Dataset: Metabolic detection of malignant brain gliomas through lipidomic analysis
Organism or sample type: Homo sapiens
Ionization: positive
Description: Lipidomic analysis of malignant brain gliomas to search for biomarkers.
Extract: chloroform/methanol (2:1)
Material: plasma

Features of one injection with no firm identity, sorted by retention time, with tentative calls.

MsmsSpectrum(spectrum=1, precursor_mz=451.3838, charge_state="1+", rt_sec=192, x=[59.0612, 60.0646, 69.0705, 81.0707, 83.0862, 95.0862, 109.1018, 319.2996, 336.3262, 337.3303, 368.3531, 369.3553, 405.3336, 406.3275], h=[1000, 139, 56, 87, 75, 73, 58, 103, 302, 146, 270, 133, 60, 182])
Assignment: Precursor loses C2H7N to 406.3275. Small ions: 109.1018 C8H13+, 95.0862 C7H11+, 83.0862 C6H11+, 81.0707 C6H9+, 69.0705 C5H9+, 59.0612 C2H7N2+. No formula scored well. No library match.

MsmsSpectrum(spectrum=2, precursor_mz=336.3264, charge_state="1+", rt_sec=193, x=[55.0550, 59.0613, 67.0550, 69.0708, 81.0707, 83.0862, 95.0861, 97.1019, 109.1015, 123.1172, 135.1175, 301.2891, 319.2998, 336.3259], h=[67, 1000, 130, 157, 235, 156, 246, 129, 139, 67, 62, 106, 222, 344], ion=["C4H7+", "", "C5H7+", "C5H9+", "C6H9+", "C6H11+", "C7H11+", "C7H13+", "C8H13+", "C9H15+", "C10H15+", "C22H37+", "C22H39O+", "precursor"])
Assignment: The ion is C22H42NO+. A better scan would help confirm this.

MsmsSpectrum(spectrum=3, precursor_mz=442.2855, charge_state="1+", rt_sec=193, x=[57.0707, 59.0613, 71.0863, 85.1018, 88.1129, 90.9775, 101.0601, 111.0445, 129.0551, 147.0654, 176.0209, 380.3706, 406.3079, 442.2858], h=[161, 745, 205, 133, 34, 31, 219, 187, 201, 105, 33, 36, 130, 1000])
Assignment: Small ions: 129.0551 C6H9O3+, 111.0445 C6H7O2+, 101.0601 C5H9O2+, 85.1018 C6H13+, 71.0863 C5H11+, 59.0613 C2H7N2+, 57.0707 C4H9+. No formula scored well. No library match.

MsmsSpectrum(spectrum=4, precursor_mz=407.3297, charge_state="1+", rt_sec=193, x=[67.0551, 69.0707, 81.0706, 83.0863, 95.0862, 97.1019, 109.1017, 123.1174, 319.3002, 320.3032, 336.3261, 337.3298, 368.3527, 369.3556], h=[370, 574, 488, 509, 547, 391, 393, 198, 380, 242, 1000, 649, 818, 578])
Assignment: Small ions: 123.1174 C9H15+, 109.1017 C8H13+, 97.1019 C7H13+, 95.0862 C7H11+, 83.0863 C6H11+, 81.0706 C6H9+, 69.0707 C5H9+, 67.0551 C5H7+. No formula scored well. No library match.

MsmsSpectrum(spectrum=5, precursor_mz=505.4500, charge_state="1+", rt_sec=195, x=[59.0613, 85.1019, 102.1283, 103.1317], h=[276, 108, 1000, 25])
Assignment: Small ions: 102.1283 C6H16N+, 85.1019 C6H13+, 59.0613 C2H7N2+. Ranked ion formulas (unconfirmed): C35H57N2+, score 0.31. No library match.

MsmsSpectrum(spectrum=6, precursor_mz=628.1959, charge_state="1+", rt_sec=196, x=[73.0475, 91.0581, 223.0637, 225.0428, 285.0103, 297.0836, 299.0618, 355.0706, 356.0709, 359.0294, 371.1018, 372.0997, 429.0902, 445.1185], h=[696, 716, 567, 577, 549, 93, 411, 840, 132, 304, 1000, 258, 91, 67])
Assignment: Reads as siloxane background ion.

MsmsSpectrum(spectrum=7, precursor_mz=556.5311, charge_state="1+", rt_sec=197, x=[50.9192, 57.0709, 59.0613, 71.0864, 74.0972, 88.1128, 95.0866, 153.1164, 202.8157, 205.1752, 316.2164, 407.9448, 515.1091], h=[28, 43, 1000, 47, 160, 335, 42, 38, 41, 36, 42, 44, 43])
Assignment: Small ions: 88.1128 C5H14N+, 74.0972 C4H12N+, 59.0613 C2H7N2+. No formula scored well. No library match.

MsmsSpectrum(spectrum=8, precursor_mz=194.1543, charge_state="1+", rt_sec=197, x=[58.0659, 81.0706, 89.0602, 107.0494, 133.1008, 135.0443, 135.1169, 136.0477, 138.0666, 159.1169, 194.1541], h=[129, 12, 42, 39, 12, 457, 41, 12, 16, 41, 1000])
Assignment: Ion C12H20NO+, likely [M+H]+ of C12H19NO; structure open.

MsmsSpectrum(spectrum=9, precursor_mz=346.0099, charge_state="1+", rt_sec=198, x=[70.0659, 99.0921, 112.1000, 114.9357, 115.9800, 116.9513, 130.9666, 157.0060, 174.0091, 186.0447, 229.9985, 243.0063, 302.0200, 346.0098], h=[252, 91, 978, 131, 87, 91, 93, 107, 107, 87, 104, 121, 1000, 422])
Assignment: Likely iron adduct ion: FeC10H14N2O8+.

MsmsSpectrum(spectrum=10, precursor_mz=469.3292, charge_state="1+", rt_sec=199, x=[57.0707, 59.0612, 71.0863, 74.0971, 85.0291, 85.1019, 88.1131, 101.0603, 111.0448, 129.0551, 147.0655, 415.3578, 433.3669, 469.3284], h=[216, 148, 344, 104, 70, 245, 69, 100, 91, 105, 111, 235, 202, 1000], ion=["C4H9+", "", "C5H11+", "", "C4H5O2+", "C6H13+", "", "C5H9O2+", "C6H7O2+", "C6H9O3+", "C6H11O4+", "", "", "precursor"])
Assignment: Best ion formula, uncertain: C28H46NaO4+. Another ion of the same compound would help confirm this.

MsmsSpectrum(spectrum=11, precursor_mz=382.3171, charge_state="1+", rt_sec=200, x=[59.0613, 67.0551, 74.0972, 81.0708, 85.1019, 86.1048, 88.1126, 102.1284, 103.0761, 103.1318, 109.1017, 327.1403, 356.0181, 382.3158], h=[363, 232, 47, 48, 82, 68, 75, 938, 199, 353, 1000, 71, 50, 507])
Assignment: Small ions: 109.1017 C8H13+, 103.0761 C5H11O2+, 102.1284 C6H16N+, 88.1126 C5H14N+, 85.1019 C6H13+, 67.0551 C5H7+, 59.0613 C2H7N2+. Ranked ion formulas (unconfirmed): C20H40N5O2+, score 0.37. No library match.

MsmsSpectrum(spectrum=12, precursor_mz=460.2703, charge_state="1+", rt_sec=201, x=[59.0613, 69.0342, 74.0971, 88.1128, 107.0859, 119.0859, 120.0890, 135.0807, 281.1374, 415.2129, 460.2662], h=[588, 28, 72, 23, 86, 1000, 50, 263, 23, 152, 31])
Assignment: Small ions: 119.0859 C9H11+, 107.0859 C8H11+, 74.0971 C4H12N+, 59.0613 C2H7N2+. No formula scored well. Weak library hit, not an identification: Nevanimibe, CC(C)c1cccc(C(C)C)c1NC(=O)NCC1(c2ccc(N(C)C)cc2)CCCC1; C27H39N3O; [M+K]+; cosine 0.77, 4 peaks.

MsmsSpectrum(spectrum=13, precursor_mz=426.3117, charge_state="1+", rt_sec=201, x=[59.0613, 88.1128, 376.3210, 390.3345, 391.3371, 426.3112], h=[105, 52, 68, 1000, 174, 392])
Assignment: Small ions: 88.1128 C5H14N+, 59.0613 C2H7N2+. No formula scored well. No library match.

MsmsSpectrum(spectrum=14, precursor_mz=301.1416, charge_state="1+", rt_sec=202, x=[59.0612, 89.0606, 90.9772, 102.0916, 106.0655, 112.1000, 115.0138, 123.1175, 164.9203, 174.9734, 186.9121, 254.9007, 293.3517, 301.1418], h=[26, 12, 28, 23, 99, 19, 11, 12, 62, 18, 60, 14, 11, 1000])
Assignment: Best ion formula, uncertain: C16H22NaO4+. May be an in-source fragment.

MsmsSpectrum(spectrum=15, precursor_mz=310.3109, charge_state="1+", rt_sec=202, x=[57.0708, 69.0707, 71.0863, 81.0706, 83.0863, 95.0861, 97.1018, 103.0760, 109.1016, 111.1173, 135.1173, 275.2735, 293.2844, 310.3107], h=[180, 409, 171, 218, 413, 223, 359, 275, 143, 149, 139, 198, 202, 1000], ion=["C4H9+", "C5H9+", "C5H11+", "C6H9+", "C6H11+", "C7H11+", "C7H13+", "", "C8H13+", "C8H15+", "C10H15+", "C20H35+", "C20H37O+", "precursor"])
Assignment: The ion is C20H40NO+. Class: Fatty Acyls.

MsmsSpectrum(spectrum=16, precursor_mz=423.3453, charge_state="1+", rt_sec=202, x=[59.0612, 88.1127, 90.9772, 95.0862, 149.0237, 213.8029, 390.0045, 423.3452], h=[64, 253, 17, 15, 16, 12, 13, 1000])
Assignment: Small ions: 95.0862 C7H11+, 88.1127 C5H14N+, 59.0612 C2H7N2+. No formula scored well. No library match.

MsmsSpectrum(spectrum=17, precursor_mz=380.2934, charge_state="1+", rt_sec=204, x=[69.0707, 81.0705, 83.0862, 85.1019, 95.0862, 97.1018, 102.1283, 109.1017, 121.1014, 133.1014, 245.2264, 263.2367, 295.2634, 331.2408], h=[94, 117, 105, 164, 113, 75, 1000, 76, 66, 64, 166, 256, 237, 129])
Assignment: Small ions: 133.1014 C10H13+, 121.1014 C9H13+, 109.1017 C8H13+, 102.1283 C6H16N+, 97.1018 C7H13+, 95.0862 C7H11+, 85.1019 C6H13+, 83.0862 C6H11+, 81.0705 C6H9+, 69.0707 C5H9+. Ranked ion formulas (unconfirmed): C19H43NO4P+, score 0.23; C26H38NO+, score 0.19. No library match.

MsmsSpectrum(spectrum=18, precursor_mz=750.4467, charge_state="1+", rt_sec=205, x=[59.0612, 88.1127, 91.9357, 152.0069, 184.0745, 185.0946, 203.1440, 219.1746, 220.1779, 241.1569, 314.1115, 370.1750, 532.2815, 750.4456], h=[93, 39, 46, 337, 32, 82, 43, 613, 42, 101, 259, 107, 88, 1000], ion=["C2H7N2+", "C5H14N+", "", "C3H3N3NaO3+", "C10H11NNaO+", "C11H14NaO+", "C14H19O+", "C15H23O+", "", "", "C14H17N3NaO4+", "C18H25N3NaO4+", "", "precursor"])
Assignment: Tentatively CC(C)(C)c1cc(Cn2c(=O)n(Cc3cc(C(C)(C)C)c(O)c(C(C)(C)C)c3)c(=O)n(Cc3cc(C(C)(C)C)c(O)c(C(C)(C)C)c3)c2=O)ccc1O (C44H61N3O6, [M+Na]+).
Possible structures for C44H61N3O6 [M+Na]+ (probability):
CC(C)(C)c1cc(Cn2c(=O)n(Cc3cc(C(C)(C)C)c(O)c(C(C)(C)C)c3)c(=O)n(Cc3cc(C(C)(C)C)c(O)c(C(C)(C)C)c3)c2=O)ccc1O: 61%
none of these: 39%

MsmsSpectrum(spectrum=19, precursor_mz=563.4292, charge_state="1+", rt_sec=205, x=[59.0613, 74.0971, 196.8590, 285.3234, 339.2509, 340.2550, 363.1703, 563.4305], h=[271, 25, 18, 19, 823, 116, 17, 1000], ion=["", "", "", "", "C18H36NaO4+", "", "", "precursor"])
Assignment: Ion C32H60NaO6+, likely [M+Na]+ of C32H60O6; structure open. Another ion of the same compound would help confirm this.

MsmsSpectrum(spectrum=20, precursor_mz=615.4608, charge_state="1+", rt_sec=206, x=[57.0707, 59.0613, 71.0863, 73.0292, 85.1021, 87.0449, 88.1125, 89.0604, 133.0865, 177.0916, 337.2375, 498.1505, 557.1648, 615.4612], h=[42, 179, 44, 40, 38, 74, 27, 262, 97, 158, 29, 181, 297, 1000], ion=["C4H9+", "", "C5H11+", "C3H5O2+", "C6H13+", "C4H7O2+", "", "", "", "C11H13O2+", "", "", "", "precursor"])
Assignment: Ion C36H64NaO6+, likely [M+Na]+ of C36H64O6; structure open. A better scan would help confirm this.

MsmsSpectrum(spectrum=21, precursor_mz=528.5001, charge_state="1+", rt_sec=207, x=[57.0708, 59.0613, 71.0863, 83.0499, 85.1019, 88.1128, 99.1179, 101.0603, 111.0446, 129.0550, 147.0654, 311.2583, 329.2698, 511.4734], h=[811, 618, 1000, 114, 730, 109, 87, 461, 445, 533, 365, 583, 198, 321], ion=["C4H9+", "", "C5H11+", "C5H7O+", "C6H13+", "", "C7H15+", "C5H9O2+", "C6H7O2+", "C6H9O3+", "C6H11O4+", "", "C19H37O4+", "C32H63O4+"])
Assignment: Ion C32H66NO4+, likely [M+NH4]+ of C32H62O4; structure open. Class: Fatty Acyls.
Possible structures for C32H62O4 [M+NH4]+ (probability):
bis(11-methyldodecyl) hexanedioate, CC(C)CCCCCCCCCCOC(=O)CCCCC(=O)OCCCCCCCCCCC(C)C: 16%
ditridecyl hexanedioate, CCCCCCCCCCCCCOC(=O)CCCCC(=O)OCCCCCCCCCCCCC: 12%
none of these: 72%

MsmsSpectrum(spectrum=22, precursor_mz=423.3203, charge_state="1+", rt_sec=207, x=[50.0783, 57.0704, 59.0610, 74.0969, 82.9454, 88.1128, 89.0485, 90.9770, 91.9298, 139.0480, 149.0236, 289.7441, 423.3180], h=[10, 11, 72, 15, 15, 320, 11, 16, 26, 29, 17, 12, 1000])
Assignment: Small ions: 88.1128 C5H14N+, 59.0610 C2H7N2+. Ranked ion formulas (unconfirmed): C24H43N2O4+, score 0.18. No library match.

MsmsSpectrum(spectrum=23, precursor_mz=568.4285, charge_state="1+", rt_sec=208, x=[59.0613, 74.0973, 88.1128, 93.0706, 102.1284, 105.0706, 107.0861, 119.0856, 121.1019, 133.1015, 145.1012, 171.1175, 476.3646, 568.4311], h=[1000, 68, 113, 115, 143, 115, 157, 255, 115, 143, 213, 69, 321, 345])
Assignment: Small ions: 171.1175 C13H15+, 145.1012 C11H13+, 133.1015 C10H13+, 121.1019 C9H13+, 119.0856 C9H11+, 107.0861 C8H11+, 105.0706 C8H9+, 102.1284 C6H16N+, 93.0706 C7H9+, 88.1128 C5H14N+, 74.0973 C4H12N+, 59.0613 C2H7N2+. No formula scored well. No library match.

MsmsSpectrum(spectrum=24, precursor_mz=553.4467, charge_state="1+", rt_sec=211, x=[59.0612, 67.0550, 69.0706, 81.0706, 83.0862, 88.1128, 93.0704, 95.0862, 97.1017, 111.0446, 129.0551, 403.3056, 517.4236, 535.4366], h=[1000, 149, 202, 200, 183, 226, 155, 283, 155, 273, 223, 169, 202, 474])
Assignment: Small ions: 129.0551 C6H9O3+, 111.0446 C6H7O2+, 97.1017 C7H13+, 95.0862 C7H11+, 93.0704 C7H9+, 88.1128 C5H14N+, 83.0862 C6H11+, 81.0706 C6H9+, 69.0706 C5H9+, 67.0550 C5H7+, 59.0612 C2H7N2+. No formula scored well. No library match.

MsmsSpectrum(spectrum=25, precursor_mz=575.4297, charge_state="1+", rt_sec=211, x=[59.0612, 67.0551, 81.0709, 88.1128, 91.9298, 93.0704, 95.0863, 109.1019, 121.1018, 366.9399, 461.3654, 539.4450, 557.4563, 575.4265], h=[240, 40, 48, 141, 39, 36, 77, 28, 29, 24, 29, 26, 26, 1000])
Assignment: Small ions: 121.1018 C9H13+, 109.1019 C8H13+, 95.0863 C7H11+, 93.0704 C7H9+, 88.1128 C5H14N+, 81.0709 C6H9+, 67.0551 C5H7+, 59.0612 C2H7N2+. No formula scored well. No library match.

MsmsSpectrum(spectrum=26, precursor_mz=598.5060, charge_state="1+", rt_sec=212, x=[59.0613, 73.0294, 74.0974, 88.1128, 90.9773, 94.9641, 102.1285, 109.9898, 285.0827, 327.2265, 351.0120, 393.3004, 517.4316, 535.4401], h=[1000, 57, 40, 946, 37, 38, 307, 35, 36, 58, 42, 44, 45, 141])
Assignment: Small ions: 102.1285 C6H16N+, 88.1128 C5H14N+, 73.0294 C3H5O2+, 59.0613 C2H7N2+. No formula scored well. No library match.

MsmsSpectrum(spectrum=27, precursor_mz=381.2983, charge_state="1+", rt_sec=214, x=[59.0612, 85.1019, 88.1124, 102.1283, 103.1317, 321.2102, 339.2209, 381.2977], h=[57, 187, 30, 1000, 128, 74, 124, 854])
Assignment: Best ion formula, uncertain: C21H42NaO4+. Another ion of the same compound would help confirm this. Much of the strong signal is not assigned to this ion.

MsmsSpectrum(spectrum=28, precursor_mz=336.3266, charge_state="1+", rt_sec=215, x=[59.0613, 67.0550, 69.0707, 81.0706, 83.0863, 95.0862, 97.1018, 109.1017, 121.1016, 123.1173, 135.1170, 301.2894, 319.3001, 336.3262], h=[846, 429, 569, 689, 559, 863, 426, 484, 228, 270, 174, 356, 1000, 920], ion=["", "C5H7+", "C5H9+", "C6H9+", "C6H11+", "C7H11+", "C7H13+", "C8H13+", "C9H13+", "C9H15+", "C10H15+", "C22H37+", "C22H39O+", "precursor"])
Assignment: Likely the lipid FA 22:2 amide (C22H41NO, [M+H]+). A better scan would help confirm this.

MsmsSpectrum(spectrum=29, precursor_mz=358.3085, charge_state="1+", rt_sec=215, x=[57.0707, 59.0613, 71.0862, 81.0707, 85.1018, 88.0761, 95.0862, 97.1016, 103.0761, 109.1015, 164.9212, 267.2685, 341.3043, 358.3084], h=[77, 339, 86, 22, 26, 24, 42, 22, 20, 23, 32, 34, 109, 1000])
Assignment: Best ion formula, uncertain: C22H41NNaO+. Another ion of the same compound would help confirm this.
